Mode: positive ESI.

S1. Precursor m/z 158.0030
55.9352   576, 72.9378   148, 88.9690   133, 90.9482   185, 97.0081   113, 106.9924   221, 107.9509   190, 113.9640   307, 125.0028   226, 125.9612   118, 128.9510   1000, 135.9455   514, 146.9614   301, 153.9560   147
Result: Reads as inorganic or metal-containing ion. RT = 0.1 min

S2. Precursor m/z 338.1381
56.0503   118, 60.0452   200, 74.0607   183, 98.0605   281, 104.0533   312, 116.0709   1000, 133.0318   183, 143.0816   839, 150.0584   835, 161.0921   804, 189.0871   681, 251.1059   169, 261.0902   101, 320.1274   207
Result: Losses from the precursor: H2O to 320.1274. Tentatively Ser-Thr-Met, CSCCC(NC(=O)C(NC(=O)C(N)CO)C(C)O)C(=O)O or a related isomer (C12H23N3O6S, [M+H]+). Class: Carboxylic acids and derivatives. RT = 0.4 min.
Chance of each structure for C12H23N3O6S [M+H]+: Ser-Thr-Met, CSCCC(NC(=O)C(NC(=O)C(N)CO)C(C)O)C(=O)O (0.41) | none of these (0.59)

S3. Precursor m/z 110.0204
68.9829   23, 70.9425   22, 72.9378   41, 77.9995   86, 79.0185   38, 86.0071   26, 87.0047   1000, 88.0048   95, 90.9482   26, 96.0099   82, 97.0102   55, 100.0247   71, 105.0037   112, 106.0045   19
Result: Likely magnesium adduct ion: MgC2H4N3O+. RT = 0.1 min

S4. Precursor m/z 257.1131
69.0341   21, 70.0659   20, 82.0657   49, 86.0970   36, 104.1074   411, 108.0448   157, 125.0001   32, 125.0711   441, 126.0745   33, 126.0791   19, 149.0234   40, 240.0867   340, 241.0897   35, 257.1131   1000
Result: Losses from the precursor: NH3 to 240.0867, C5H8O4 to 125.0711. [M+H]+ of C11H16N2O5; best candidate, uncertain: 1-(beta-Ribofuranosyl)-1,4-dihydronicotinamide, NC(=O)C1=CN(C2OC(CO)C(O)C2O)C=CC1. RT = 0.4 min.
Chance of each structure for C11H16N2O5 [M+H]+: 1-(beta-Ribofuranosyl)-1,4-dihydronicotinamide, NC(=O)C1=CN(C2OC(CO)C(O)C2O)C=CC1 (0.53) | O=C(NC1OC(CO)C(O)C1O)C1=CN=CCC1 (0.04) | none of these (0.43)

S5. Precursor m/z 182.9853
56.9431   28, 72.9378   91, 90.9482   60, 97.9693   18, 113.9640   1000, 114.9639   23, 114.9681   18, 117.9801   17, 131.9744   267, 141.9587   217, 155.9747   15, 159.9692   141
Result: Reads as inorganic or metal-containing ion. RT = 0.1 min

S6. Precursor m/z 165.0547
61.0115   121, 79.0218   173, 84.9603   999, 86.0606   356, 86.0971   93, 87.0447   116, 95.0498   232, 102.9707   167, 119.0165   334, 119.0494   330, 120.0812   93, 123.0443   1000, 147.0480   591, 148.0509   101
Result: Losses from the precursor: C2H2O to 123.0443, CH2O2 to 119.0494. The ion is C9H9O3+. RT = 0.4 min

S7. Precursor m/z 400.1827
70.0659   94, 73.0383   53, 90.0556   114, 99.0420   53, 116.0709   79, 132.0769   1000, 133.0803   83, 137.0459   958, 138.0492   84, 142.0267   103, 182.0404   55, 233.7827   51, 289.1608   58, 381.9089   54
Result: Ion formula probably C16H26N5O7+. The call may need more than this one scan. RT = 0.4 min

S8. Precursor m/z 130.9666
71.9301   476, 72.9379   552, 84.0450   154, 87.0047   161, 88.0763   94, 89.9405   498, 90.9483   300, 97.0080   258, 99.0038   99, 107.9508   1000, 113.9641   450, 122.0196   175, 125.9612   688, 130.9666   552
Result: Likely iron adduct ion: FeC2H5NO2+. RT = 0.1 min

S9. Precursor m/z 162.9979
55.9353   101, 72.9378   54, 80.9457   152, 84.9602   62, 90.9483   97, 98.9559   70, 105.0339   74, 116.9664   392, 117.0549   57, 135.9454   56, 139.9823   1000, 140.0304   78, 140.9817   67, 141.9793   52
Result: Reads as inorganic or metal-containing ion. RT = 0.1 min

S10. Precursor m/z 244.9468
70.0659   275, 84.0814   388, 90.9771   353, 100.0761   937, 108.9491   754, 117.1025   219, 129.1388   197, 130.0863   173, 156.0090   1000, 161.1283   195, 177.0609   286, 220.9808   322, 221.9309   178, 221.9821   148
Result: Reads as inorganic or metal-containing ion. This scan alone may not settle the call. RT = 0.2 min

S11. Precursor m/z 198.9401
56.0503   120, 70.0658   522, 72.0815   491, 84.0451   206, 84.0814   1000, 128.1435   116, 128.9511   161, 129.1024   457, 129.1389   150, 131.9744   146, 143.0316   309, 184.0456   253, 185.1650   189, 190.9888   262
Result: No confident match or formula. RT = 0.2 min

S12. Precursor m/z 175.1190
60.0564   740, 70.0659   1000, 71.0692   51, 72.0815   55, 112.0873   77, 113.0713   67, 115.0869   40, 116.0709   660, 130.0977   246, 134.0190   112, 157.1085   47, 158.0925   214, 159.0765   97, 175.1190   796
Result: Losses from the precursor: NH3 to 158.0925, CH3NO to 130.0977. [M+H]+ of C6H14N4O2; best candidate, uncertain: Arginine, NC(N)=NCCCC(N)C(=O)O. RT = 0.2 min.
Chance of each structure for C6H14N4O2 [M+H]+: Arginine, NC(N)=NCCCC(N)C(=O)O (0.69) | none of these (0.31)

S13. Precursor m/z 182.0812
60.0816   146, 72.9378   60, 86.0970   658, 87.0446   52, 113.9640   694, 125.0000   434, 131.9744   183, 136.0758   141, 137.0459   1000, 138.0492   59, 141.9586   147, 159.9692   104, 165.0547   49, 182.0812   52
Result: Losses from the precursor: CH2O2 to 136.0758. The ion is C9H12NO3+. RT = 0.3 min

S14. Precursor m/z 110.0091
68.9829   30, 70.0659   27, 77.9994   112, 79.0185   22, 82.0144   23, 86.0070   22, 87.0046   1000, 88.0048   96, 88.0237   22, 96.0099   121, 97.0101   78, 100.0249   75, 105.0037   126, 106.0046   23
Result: Likely magnesium adduct ion: MgC3H4NO2+. RT = 0.1 min

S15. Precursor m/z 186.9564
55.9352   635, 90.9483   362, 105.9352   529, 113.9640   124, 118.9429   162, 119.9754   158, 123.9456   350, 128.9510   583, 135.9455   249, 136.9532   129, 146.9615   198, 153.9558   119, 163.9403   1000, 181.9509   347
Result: Reads as inorganic or metal-containing ion. RT = 0.1 min

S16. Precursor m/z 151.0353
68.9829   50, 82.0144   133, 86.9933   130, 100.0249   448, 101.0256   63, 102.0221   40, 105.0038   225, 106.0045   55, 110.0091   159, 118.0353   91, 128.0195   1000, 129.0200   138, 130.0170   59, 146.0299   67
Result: Likely magnesium adduct ion: MgC5H7N2O2+. RT = 0.2 min

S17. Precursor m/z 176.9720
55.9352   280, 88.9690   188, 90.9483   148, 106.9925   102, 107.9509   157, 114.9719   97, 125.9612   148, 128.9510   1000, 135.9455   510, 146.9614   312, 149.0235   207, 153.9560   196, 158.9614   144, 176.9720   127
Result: Reads as inorganic or metal-containing ion. RT = 0.1 min

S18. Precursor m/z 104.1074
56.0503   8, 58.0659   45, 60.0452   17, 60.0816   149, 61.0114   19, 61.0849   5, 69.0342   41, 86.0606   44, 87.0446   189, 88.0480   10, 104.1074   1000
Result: Losses from the precursor: C2H6O to 58.0659. The ion is C5H14NO+. Possibly formed in the source. RT = 0.3 min

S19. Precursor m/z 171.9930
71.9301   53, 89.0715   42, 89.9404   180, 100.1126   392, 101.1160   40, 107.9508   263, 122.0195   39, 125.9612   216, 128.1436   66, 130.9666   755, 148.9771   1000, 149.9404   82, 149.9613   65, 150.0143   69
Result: Reads as inorganic or metal-containing ion. RT = 0.1 min

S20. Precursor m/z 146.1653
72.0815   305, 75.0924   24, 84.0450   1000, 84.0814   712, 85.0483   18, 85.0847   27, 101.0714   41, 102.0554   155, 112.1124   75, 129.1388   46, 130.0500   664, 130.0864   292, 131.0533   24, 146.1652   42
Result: The ion is C7H20N3+. Some main peaks are unassigned, so the spectrum may be mixed. RT = 0.2 min

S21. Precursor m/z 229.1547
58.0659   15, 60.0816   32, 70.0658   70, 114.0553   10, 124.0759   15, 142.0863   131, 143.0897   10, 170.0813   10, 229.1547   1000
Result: [M]+ of C11H21N2O3, probably Tmap, CC(C(=O)N1CCCC1C(=O)[O-])[N+](C)(C)C. Class: Carboxylic acids and derivatives. RT = 0.4 min.
Chance of each structure for C11H20N2O3 [M]+: Tmap, CC(C(=O)N1CCCC1C(=O)[O-])[N+](C)(C)C (0.71) | none of these (0.29)

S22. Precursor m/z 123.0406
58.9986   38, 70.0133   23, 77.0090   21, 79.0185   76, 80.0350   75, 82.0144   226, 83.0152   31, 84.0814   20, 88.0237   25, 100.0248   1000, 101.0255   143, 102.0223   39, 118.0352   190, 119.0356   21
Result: Likely magnesium adduct ion: MgC4H7N2O+. RT = 0.2 min

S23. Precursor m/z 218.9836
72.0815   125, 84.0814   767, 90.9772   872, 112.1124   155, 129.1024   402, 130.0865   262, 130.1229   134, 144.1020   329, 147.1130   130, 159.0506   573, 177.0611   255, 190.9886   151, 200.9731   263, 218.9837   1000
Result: Losses from the precursor: H2O to 200.9731, CO to 190.9886. Ion formula probably C7H4N2NaO3S+. The call may need more than this one scan. Some main peaks are unassigned, so the spectrum may be mixed. RT = 0.2 min

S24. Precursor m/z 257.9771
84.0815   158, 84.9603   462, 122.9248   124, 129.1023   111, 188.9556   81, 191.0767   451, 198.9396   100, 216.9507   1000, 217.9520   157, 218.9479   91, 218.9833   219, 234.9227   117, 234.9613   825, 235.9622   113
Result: Reads as inorganic or metal-containing ion. RT = 0.2 min

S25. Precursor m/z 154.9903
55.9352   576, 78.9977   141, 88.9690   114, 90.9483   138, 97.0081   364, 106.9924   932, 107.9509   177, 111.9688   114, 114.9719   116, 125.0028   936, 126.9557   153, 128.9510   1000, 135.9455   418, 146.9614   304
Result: Reads as inorganic or metal-containing ion. RT = 0.1 min

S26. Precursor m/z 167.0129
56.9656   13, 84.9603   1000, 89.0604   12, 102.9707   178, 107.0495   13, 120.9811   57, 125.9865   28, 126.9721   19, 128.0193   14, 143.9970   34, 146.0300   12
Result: Reads as inorganic or metal-containing ion. RT = 0.1 min

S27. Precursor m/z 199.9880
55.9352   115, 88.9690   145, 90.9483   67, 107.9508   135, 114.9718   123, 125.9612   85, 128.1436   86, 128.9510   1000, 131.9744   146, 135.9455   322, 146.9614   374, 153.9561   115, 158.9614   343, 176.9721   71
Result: Reads as inorganic or metal-containing ion. RT = 0.1 min

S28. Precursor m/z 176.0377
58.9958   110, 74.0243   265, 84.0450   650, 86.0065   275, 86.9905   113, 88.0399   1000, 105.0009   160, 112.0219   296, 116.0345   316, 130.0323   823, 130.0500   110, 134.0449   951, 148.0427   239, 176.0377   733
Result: Losses from the precursor: CO to 148.0427, CH2O2 to 130.0323, CH2O2 + H2O to 112.0219. Ion formula probably C6H10NO3S+. Class: Carboxylic acids and derivatives. RT = 0.4 min

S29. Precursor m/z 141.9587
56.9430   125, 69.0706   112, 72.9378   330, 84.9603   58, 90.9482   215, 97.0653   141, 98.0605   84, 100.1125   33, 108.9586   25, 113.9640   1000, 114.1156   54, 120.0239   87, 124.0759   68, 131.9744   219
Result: Reads as inorganic or metal-containing ion. RT = 0.4 min

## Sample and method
Sample origin: Homo sapiens
Instrument: Q Exactive
Study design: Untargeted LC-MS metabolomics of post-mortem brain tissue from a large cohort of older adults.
Sample: material: brain tissue
Dataset: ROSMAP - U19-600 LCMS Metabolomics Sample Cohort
Tags: brain
Repository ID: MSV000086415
